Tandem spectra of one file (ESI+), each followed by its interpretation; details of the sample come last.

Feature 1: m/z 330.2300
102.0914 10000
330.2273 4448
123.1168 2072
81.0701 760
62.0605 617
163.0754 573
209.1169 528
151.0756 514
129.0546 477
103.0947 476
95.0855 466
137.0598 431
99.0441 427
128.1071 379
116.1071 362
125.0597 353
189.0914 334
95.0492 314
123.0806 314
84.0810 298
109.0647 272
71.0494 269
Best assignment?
By mass alone: 123.1168 C9H15+, 102.0914 C5H12NO+, 81.0701 C6H9+, 62.0605 C2H8NO+. Formula candidates: C16H33N3O2P+, score 0.24. Elutes at 117 s.

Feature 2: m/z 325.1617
325.1618 10000 (C15H26NaO6+ (precursor))
307.1509 1232 (C15H24NaO5+ (H2O lost))
181.0494 322
89.0597 279 (C4H9O2+)
308.1537 221
99.0442 209 (C5H7O2+)
109.0649 170 (C7H9O+)
95.0493 153 (C6H7O+)
203.0915 143 (C9H15O5+ (C6H11NaO lost))
115.0390 141 (C5H7O3+)
123.0802 140
234.0871 140
293.0627 122
97.0647 122 (C6H9O+)
289.1410 115
71.0494 115 (C4H7O+)
281.1356 114 (C13H22NaO5+ (C2H4O lost))
167.0703 112 (C9H11O3+ (C6H15NaO3 lost))
179.1062 103 (C11H15O2+ (C4H11NaO4 lost))
149.0958 102 (C10H13O+ (C5H13NaO5 lost))
307.1157 98
101.0596 98 (C5H9O2+)
Best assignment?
Best ion formula, uncertain: C15H26NaO6+. Confidence 0.80. Elutes at 110 s.

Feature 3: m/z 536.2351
127.0390 10000 (C6H7O3+)
213.1121 9932 (C11H17O4+)
103.0390 6973 (C4H7O3+)
87.0442 6729 (C4H7O2+)
85.0285 6260 (C4H5O2+)
145.0495 5190 (C6H9O4+)
167.0702 4136 (C9H11O3+)
163.0603 3435 (C6H11O5+)
195.1017 2441 (C11H15O3+)
163.0755 2172 (C10H11O2+)
89.0598 2108 (C4H9O2+)
99.0441 1658 (C5H7O2+)
137.0597 1620 (C8H9O2+)
97.0285 1584 (C5H5O2+)
109.0284 1517 (C6H5O2+)
113.0597 1255 (C6H9O2+)
181.0497 1171 (C9H9O4+)
214.1156 1039
133.0856 958 (C6H13O3+)
303.1220 671
447.3453 659
181.0856 645 (C10H13O3+)
Annotation?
C23H38NO13+; most likely C23H34O13 as [M+NH4]+. No structure assigned. Confidence 0.85. Elutes at 115 s.

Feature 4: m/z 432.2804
89.0598 10000 (C4H9O2+)
133.0859 6260 (C6H13O3+)
177.1122 1781 (C8H17O4+)
415.2539 1362 (C18H39O10+ (NH3 lost))
87.0442 500 (C4H7O2+)
134.0892 441
90.0631 366
416.2574 287
221.1386 257
Identity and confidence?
Likely Nonaethylene glycol, OCCOCCOCCOCCOCCOCCOCCOCCOCCO (C18H38O10, [M+NH4]+). Confidence 0.88. Elutes at 114 s.
Structure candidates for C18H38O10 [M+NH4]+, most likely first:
Nonaethylene glycol, OCCOCCOCCOCCOCCOCCOCCOCCOCCO 0.88
not listed 0.12

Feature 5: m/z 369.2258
369.2262 10000 (C20H33O6+ (precursor))
351.1775 737
351.2148 681 (C20H31O5+ (H2O lost))
99.0441 180 (C5H7O2+)
295.1512 163
95.0492 158 (C6H7O+)
109.0648 153 (C7H9O+)
167.0697 139 (C9H11O3+)
107.0858 136 (C8H11+)
227.0596 131
189.1121 129 (C9H17O4+ (C11H16O2 lost))
352.1815 126
352.2190 125
71.0496 122 (C4H7O+)
251.1248 119
133.0860 118 (C6H13O3+)
89.0598 116 (C4H9O2+)
149.0961 72 (C10H13O+)
123.0803 71
87.0441 68 (C4H7O2+)
125.0960 66 (C8H13O+)
95.0858 65 (C7H11+)
Which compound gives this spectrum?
Best ion formula, uncertain: C20H33O6+. Confidence 0.63. Elutes at 117 s.

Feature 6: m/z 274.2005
181.0860 10000
239.1281 9360
215.1278 8755 (C11H19O4+ (C3H9N lost))
211.1329 7764 (C12H19O3+ (C2H9NO lost))
153.0911 7207
99.0441 7134 (C5H7O2+ (C9H21NO2 lost))
169.0860 6064
221.1173 4771
193.1221 4670 (C12H17O2+ (C2H11NO2 lost))
123.0805 4509
274.2013 4062 (C14H28NO4+ (precursor))
137.0960 3774 (C9H13O+ (C5H15NO3 lost))
195.1015 3625
135.0805 3621 (C9H11O+ (C5H17NO3 lost))
179.1066 3552 (C11H15O2+ (C3H13NO2 lost))
109.0649 3479 (C7H9O+ (C7H19NO3 lost))
111.0805 3337 (C7H11O+ (C7H17NO3 lost))
95.0493 3145 (C6H7O+ (C8H21NO3 lost))
119.0856 3108 (C9H11+ (C5H17NO4 lost))
141.0910 3042 (C8H13O2+ (C6H15NO2 lost))
95.0857 2969 (C7H11+ (C7H17NO4 lost))
93.0700 2944 (C7H9+ (C7H19NO4 lost))
Annotation?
Best ion formula, uncertain: C14H28NO4+. Confidence 0.78. Elutes at 116 s.

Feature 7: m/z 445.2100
265.1432 10000 (C15H21O4+ (C6H12O6 lost))
102.0914 9688
89.0598 2876 (C4H9O2+)
103.0390 2715 (C4H7O3+)
193.0859 2217 (C11H13O3+)
133.0859 2042 (C6H13O3+)
266.1464 2012
247.1326 1962 (C15H19O3+ (C6H14O7 lost))
123.1168 1633 (C9H15+)
111.0441 1631 (C6H7O2+)
175.0753 1191 (C11H11O2+)
87.0441 1102 (C4H7O2+)
199.1120 919 (C14H15O+)
187.1120 833 (C13H15O+)
217.1223 781 (C14H17O2+)
229.1222 771 (C15H17O2+)
81.0700 713 (C6H9+)
211.1118 712 (C15H15O+)
145.1011 701 (C11H13+)
159.0804 693 (C11H11O+)
95.0492 656 (C6H7O+)
155.1068 652 (C9H15O2+)
Which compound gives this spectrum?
[M+H]+ of C21H32O10; a weak lead is dihydrophaseic acid 4-O-glucoside, CC(C=CC1(O)C2(C)COC1(C)CC(OC1OC(CO)C(O)C(O)C1O)C2)=CC(=O)O or something close to it. Confidence 0.56. Elutes at 113 s.
Structure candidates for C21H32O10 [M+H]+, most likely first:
dihydrophaseic acid 4-O-glucoside, CC(C=CC1(O)C2(C)COC1(C)CC(OC1OC(CO)C(O)C(O)C1O)C2)=CC(=O)O 0.27
not listed 0.73

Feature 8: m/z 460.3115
89.0598 10000 (C4H9O2+)
133.0860 7900 (C6H13O3+)
177.1122 2686 (C8H17O4+)
415.2540 2510 (C18H39O10+ (C2H7N lost))
460.3109 962 (C20H46NO10+ (precursor))
103.0390 921 (C4H7O3+)
416.2576 811
87.0441 765 (C4H7O2+)
221.1382 496 (C10H21O5+)
90.0632 468
134.0894 432
151.0394 374
327.2007 360
283.1757 299
131.0706 294
Annotation?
[M+NH4]+ of C20H42O10; best candidate, uncertain: PEG-10EO, CCOCCOCCOCCOCCOCCOCCOCCOCCOCCO. Confidence 0.55. Elutes at 115 s.
Structure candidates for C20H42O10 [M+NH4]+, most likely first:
PEG-10EO, CCOCCOCCOCCOCCOCCOCCOCCOCCOCCO 0.55
not listed 0.45

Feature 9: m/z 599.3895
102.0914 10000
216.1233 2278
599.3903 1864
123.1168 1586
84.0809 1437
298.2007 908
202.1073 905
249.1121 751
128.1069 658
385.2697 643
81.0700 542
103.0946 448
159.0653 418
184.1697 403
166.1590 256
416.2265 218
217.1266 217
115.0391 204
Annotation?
By mass alone: 123.1168 C9H15+, 102.0914 C5H12NO+, 84.0809 C5H10N+, 81.0700 C6H9+. Formula candidates: C31H55N2O9+, score 0.39. Elutes at 113 s.

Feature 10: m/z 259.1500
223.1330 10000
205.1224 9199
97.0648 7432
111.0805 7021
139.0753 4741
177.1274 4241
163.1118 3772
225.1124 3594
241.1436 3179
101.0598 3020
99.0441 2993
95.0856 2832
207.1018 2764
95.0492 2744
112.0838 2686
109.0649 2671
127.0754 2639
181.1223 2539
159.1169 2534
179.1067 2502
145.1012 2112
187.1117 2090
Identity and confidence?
By mass alone: 159.1169 C12H15+, 145.1012 C11H13+, 95.0856 C7H11+. Elutes at 114 s.

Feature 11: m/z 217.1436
97.1012 10000 (C7H13+ (C4H8O4 lost))
217.1435 9458 (C11H21O4+ (precursor))
125.0961 7427 (C8H13O+ (C3H8O3 lost))
55.0547 6108 (C4H7+ (C7H14O4 lost))
107.0855 4392 (C8H11+ (C3H10O4 lost))
183.1016 4207 (C10H15O3+ (CH6O lost))
153.0910 3591 (C9H13O2+ (C2H8O2 lost))
79.0544 3511 (C6H7+ (C5H14O4 lost))
83.0857 3501 (C6H11+ (C5H10O4 lost))
57.0340 2830 (C3H5O+ (C8H16O3 lost))
81.0701 2491 (C6H9+ (C5H12O4 lost))
67.0546 2106 (C5H7+ (C6H14O4 lost))
155.0703 1797 (C8H11O3+ (C3H10O lost))
95.0492 1614 (C6H7O+ (C5H14O3 lost))
69.0702 1476 (C5H9+ (C6H12O4 lost))
95.0856 1420 (C7H11+ (C4H10O4 lost))
155.1066 1365 (C9H15O2+ (C2H6O2 lost))
165.0909 1232 (C10H13O2+ (CH8O2 lost))
99.0440 1093 (C5H7O2+ (C6H14O2 lost))
181.0862 1070
83.0493 986 (C5H7O+ (C6H14O3 lost))
143.1067 986 (C8H15O2+ (C3H6O2 lost))
Which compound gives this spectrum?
A weak lead: MG 8:0;O, C11H22O5, [M+H-H2O]+. Confidence 0.74. Elutes at 116 s.

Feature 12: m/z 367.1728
367.1723 10000 (C17H28NaO7+ (precursor))
349.1617 446 (C17H26NaO6+ (H2O lost))
99.0440 272 (C5H7O2+)
243.0540 267
309.1307 200 (C14H22NaO6+ (C3H6O lost))
349.2004 189
107.0855 184 (C8H11+)
93.0699 181 (C7H9+)
267.1185 172
309.1669 170 (C15H26NaO5+ (C2H2O2 lost))
165.0911 161 (C10H13O2+)
109.0647 104 (C7H9O+)
135.0802 91 (C9H11O+)
97.0648 85 (C6H9O+)
95.0489 84 (C6H7O+)
123.1168 83 (C9H15+)
350.1654 78
149.0961 78 (C10H13O+)
85.0650 78 (C5H9O+)
123.0808 77
151.1115 74 (C10H15O+)
349.1235 71
What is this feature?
Best ion formula, uncertain: C17H28NaO7+. Confidence 0.82. Elutes at 112 s.

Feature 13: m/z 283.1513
283.1512 10000 (C13H24NaO5+ (precursor))
265.1412 3101 (C13H22NaO4+ (H2O lost))
99.0441 544 (C5H7O2+ (C8H17NaO3 lost))
266.1448 505
247.1325 358
95.0492 190 (C6H7O+ (C7H17NaO4 lost))
207.1014 172
205.1225 163 (C13H17O2+ (H7NaO3 lost))
99.0805 160 (C6H11O+ (C7H13NaO4 lost))
183.1013 145 (C10H15O3+ (C3H9NaO2 lost))
109.0649 143 (C7H9O+ (C6H15NaO4 lost))
123.0803 140
165.0907 127 (C10H13O2+ (C3H11NaO3 lost))
202.1075 122
89.0598 120
229.1225 111
189.0910 104
153.0910 103
127.0755 99
187.1117 96
137.0959 93
81.0700 92
Which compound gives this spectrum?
C13H24NaO5+; most likely C13H24O5 as [M+Na]+. No structure assigned. Confidence 0.76. Elutes at 114 s.

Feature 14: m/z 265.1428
265.1422 10000 (C15H21O4+ (precursor))
243.0539 6489
193.0860 3167 (C11H13O3+ (C4H8O lost))
199.0641 2913
111.0441 2524 (C6H7O2+ (C9H14O2 lost))
175.0755 1954 (C11H11O2+ (C4H10O2 lost))
261.0641 1790
217.0748 1652
147.0805 1528 (C10H11O+ (C5H10O3 lost))
187.1117 1221 (C13H15O+ (C2H6O3 lost))
159.1169 1180 (C12H15+ (C3H6O4 lost))
119.0856 1136 (C9H11+ (C6H10O4 lost))
159.0806 1109 (C11H11O+ (C4H10O3 lost))
247.1324 1108 (C15H19O3+ (H2O lost))
95.0492 1096 (C6H7O+ (C9H14O3 lost))
145.1012 1066 (C11H13+ (C4H8O4 lost))
189.0911 1061 (C12H13O2+ (C3H8O2 lost))
105.0699 972 (C8H9+ (C7H12O4 lost))
225.0432 948
99.0441 910 (C5H7O2+ (C10H14O2 lost))
229.1227 790 (C15H17O2+ (2 H2O lost))
133.0650 787 (C9H9O+ (C6H12O3 lost))
Best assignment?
The ion is C15H21O4+. This scan alone may not settle the call. Confidence 0.97. Elutes at 112 s.

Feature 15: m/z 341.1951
341.1938 10000 (C18H29O6+ (precursor))
87.0441 1403 (C4H7O2+)
99.0441 848 (C5H7O2+)
109.0648 781 (C7H9O+)
267.1571 778
111.0805 605 (C7H11O+)
125.0962 575 (C8H13O+)
323.1468 560
323.1847 550 (C18H27O5+ (H2O lost))
95.0492 540 (C6H7O+)
153.0907 528 (C9H13O2+ (C9H16O4 lost))
123.0805 522
107.0855 495 (C8H11+)
135.0803 472 (C9H11O+)
85.0649 410 (C5H9O+)
149.0961 378 (C10H13O+ (C8H16O5 lost))
93.0700 354 (C7H9+)
71.0495 346 (C4H7O+)
139.0756 339 (C8H11O2+)
165.0909 329 (C10H13O2+ (C8H16O4 lost))
97.0650 323 (C6H9O+)
83.0492 314 (C5H7O+)
What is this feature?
The ion is C18H29O6+. This scan alone may not settle the call. Confidence 0.92. Elutes at 118 s.

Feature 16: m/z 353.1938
353.1940 10000 (C17H30NaO6+ (precursor))
335.1838 269 (C17H28NaO5+ (H2O lost))
209.1171 249 (C12H17O3+ (C5H13NaO3 lost))
335.1461 153
99.0443 133 (C5H7O2+)
109.0646 128 (C7H9O+)
95.0491 112 (C6H7O+)
181.0491 109 (C9H9O4+ (C8H21NaO2 lost))
97.0648 99 (C6H9O+)
93.0699 96 (C7H9+)
283.1533 94 (C15H23O5+ (C2H7NaO lost))
167.0702 92 (C9H11O3+ (C8H19NaO3 lost))
123.0802 92
151.0752 87 (C9H11O2+)
279.1201 83 (C13H20NaO5+ (C4H10O lost))
137.0600 80 (C8H9O2+)
125.0962 79 (C8H13O+)
301.1633 77
81.0700 73 (C6H9+)
Which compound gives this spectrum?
Best ion formula, uncertain: C17H30NaO6+. This scan alone may not settle the call. Confidence 0.81. Elutes at 116 s.

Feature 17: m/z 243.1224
123.0804 10000
95.0492 6538 (C6H7O+ (C6H12O4 lost))
207.1380 5859
149.0962 5610 (C10H13O+ (C2H6O4 lost))
153.0910 3613 (C9H13O2+ (C3H6O3 lost))
99.0441 3416 (C5H7O2+ (C7H12O3 lost))
151.0754 3157 (C9H11O2+ (C3H8O3 lost))
95.0855 2661 (C7H11+ (C5H8O5 lost))
125.0961 2585 (C8H13O+ (C4H6O4 lost))
109.0648 2274 (C7H9O+ (C5H10O4 lost))
81.0700 2173 (C6H9+ (C6H10O5 lost))
141.0910 2042 (C8H13O2+ (C4H6O3 lost))
107.0855 1946 (C8H11+ (C4H8O5 lost))
243.1226 1826 (C12H19O5+ (precursor))
143.1067 1799 (C8H15O2+ (C4H4O3 lost))
101.0597 1783 (C5H9O2+ (C7H10O3 lost))
105.0699 1631 (C8H9+ (C4H10O5 lost))
167.1067 1577 (C10H15O2+ (C2H4O3 lost))
109.1012 1567 (C8H13+ (C4H6O5 lost))
187.0965 1345 (C9H15O4+ (C3H4O lost))
225.1486 1261
121.1012 1193
Identity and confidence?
C12H19O5+; most likely C12H18O5 as [M+H]+. No structure assigned. Confidence 0.87. Elutes at 111 s.

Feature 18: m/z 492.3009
87.0442 10000 (C4H7O2+)
89.0598 2839 (C4H9O2+)
113.0597 1725 (C6H9O2+)
133.0859 1592 (C6H13O3+)
205.0471 1392
131.0703 1212 (C6H11O3+)
73.0286 636 (C3H5O2+)
175.0966 516 (C8H15O4+)
88.0476 507
157.0860 485 (C8H13O3+)
177.1124 401 (C8H17O4+)
73.0651 396
117.0909 390
95.0492 389
59.0496 288
69.0338 252
219.1222 248
447.3457 235
266.0767 223
201.1123 209
439.2538 207
Which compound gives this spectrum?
[M+NH4]+ of C20H42O12; a weak lead is OCCOCCOCCOCCOCCOOCCOCCOCCOCCOCCO or something close to it. Confidence 0.52. Elutes at 114 s.
Structure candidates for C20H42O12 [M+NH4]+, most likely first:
OCCOCCOCCOCCOCCOOCCOCCOCCOCCOCCO 0.20
not listed 0.80

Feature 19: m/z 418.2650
87.0442 10000 (C4H7O2+)
89.0598 2108 (C4H9O2+)
231.0606 1787
131.0703 1411 (C6H11O3+)
133.0859 1343 (C6H13O3+)
113.0597 1078 (C6H9O2+)
175.0966 1024 (C8H15O4+)
233.1171 738
251.1278 706
73.0287 542 (C3H5O2+)
88.0476 422
69.0339 410 (C4H5O+)
351.2004 406 (C16H31O8+ (CH9NO2 lost))
73.0651 369
157.0862 358
95.0491 316
234.1203 312
201.0914 309
250.1154 308
149.0444 290
59.0496 276
173.0956 260
Annotation?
C17H40NO10+; most likely C17H36O10 as [M+NH4]+. No structure assigned. Confidence 0.74. Elutes at 113 s.
Structure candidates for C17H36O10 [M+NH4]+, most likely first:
COC(O)COCCOCCOCCOCCOCCOCCOCCO 0.16
not listed 0.84

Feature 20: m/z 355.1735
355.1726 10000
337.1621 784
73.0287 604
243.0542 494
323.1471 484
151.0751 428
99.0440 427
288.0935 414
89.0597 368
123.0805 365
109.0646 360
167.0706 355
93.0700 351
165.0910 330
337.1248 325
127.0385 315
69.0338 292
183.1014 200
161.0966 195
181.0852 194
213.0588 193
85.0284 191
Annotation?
Neutral losses: H2O to 337.1621, CH4O to 323.1471. By mass alone: 93.0700 C7H9+, 89.0597 C4H9O2+, 85.0284 C4H5O2+, 73.0287 C3H5O2+, 69.0338 C4H5O+. Elutes at 112 s.

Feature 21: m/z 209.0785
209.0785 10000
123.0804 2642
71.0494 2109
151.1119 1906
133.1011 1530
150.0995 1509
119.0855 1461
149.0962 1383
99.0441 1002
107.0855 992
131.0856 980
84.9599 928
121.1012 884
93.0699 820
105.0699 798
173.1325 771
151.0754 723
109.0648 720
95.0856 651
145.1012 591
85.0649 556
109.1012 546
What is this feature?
By mass alone: 109.1012 C8H13+, 107.0855 C8H11+, 99.0441 C5H7O2+, 95.0856 C7H11+, 93.0699 C7H9+, 85.0649 C5H9O+, 71.0494 C4H7O+. Elutes at 113 s.

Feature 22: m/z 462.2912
87.0442 10000 (C4H7O2+)
89.0598 2485 (C4H9O2+)
131.0703 1455 (C6H11O3+)
113.0597 1396 (C6H9O2+)
133.0859 1261 (C6H13O3+)
175.0967 505 (C8H15O4+)
73.0287 467 (C3H5O2+)
88.0475 446
219.1226 433 (C10H19O5+)
103.0390 401 (C4H7O3+)
95.0493 388
73.0651 375
157.0861 375
117.0911 312
177.1120 292
395.2275 264
69.0338 258
127.0389 245
447.3459 239
85.0283 225
59.0496 224
201.1116 215
Annotation?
C19H44NO11+; most likely C19H40O11 as [M+NH4]+. No structure assigned. Class: Organooxygen compounds. Confidence 0.75. Elutes at 117 s.
Structure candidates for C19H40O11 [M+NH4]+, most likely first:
COC(O)COCCOCCOCCOCCOCCOCCOCCOCCO 0.18
OCCOCCOCCOCCOCCOCCOCCOCCOCCOCO 0.05
not listed 0.77

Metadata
Sample origin: Homo sapiens
Acquired on: Q Exactive
Study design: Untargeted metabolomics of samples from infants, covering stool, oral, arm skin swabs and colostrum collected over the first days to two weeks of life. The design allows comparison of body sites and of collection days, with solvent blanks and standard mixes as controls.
Time: day 4
Method: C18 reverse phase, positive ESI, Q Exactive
Material: arm skin swab
Extract: ethanol-water (9:1)
